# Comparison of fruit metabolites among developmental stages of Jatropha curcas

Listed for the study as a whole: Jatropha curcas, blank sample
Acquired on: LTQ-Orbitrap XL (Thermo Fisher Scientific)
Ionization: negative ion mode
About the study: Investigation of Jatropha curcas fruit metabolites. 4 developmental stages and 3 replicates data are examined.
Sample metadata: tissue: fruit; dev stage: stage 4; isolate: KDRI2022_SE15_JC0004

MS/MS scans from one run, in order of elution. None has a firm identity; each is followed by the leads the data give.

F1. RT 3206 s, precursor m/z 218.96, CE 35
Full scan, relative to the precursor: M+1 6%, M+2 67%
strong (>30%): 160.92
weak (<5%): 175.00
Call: The ion is C8H5Cl2O3-. This scan alone may not settle the call.

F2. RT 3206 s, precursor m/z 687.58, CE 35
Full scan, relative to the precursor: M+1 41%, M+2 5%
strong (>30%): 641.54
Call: Reads as inorganic or metal-containing ion. This scan alone may not settle the call.

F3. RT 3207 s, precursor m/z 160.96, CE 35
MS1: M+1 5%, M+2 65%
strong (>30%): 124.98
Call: The ion is C6H3Cl2O-. Possibly formed in the source.

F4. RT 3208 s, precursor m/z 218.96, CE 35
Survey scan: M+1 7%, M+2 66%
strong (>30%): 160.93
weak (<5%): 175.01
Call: Tentative composition C8H5Cl2O3-. This scan alone may not settle the call.

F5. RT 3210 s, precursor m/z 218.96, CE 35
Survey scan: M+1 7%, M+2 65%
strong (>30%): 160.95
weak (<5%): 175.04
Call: Tentative composition C8H5Cl2O3-.

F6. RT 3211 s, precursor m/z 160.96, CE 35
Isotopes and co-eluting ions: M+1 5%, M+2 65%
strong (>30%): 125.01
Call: Tentative composition C6H3Cl2O-. Possibly formed in the source.

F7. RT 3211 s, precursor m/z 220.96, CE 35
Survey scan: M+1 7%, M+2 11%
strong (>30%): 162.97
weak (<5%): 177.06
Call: Tentative composition C8H5Cl2O3-. The selected precursor is its M+2 isotope peak.

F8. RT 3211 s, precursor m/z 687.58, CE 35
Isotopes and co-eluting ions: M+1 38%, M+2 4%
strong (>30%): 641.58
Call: Reads as inorganic or metal-containing ion. This scan alone may not settle the call.
